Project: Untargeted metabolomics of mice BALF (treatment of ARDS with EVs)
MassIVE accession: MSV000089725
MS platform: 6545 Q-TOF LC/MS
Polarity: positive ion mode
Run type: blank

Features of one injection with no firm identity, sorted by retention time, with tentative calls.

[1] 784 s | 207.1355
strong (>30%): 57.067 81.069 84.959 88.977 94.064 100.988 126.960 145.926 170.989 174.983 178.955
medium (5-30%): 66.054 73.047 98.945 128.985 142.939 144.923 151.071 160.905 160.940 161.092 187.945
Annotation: Losses from the precursor: C2H6O to 161.092. No confident formula. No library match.

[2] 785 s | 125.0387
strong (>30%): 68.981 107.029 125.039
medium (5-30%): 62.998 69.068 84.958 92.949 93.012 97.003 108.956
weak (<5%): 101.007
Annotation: Reads as aluminium adduct ion (AlC2H10O4+).

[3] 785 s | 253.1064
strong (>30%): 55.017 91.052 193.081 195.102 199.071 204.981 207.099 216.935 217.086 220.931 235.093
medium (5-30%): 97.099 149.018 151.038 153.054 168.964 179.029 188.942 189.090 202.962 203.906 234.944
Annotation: Ion formula probably C13H17O5+. A better scan would help confirm this.
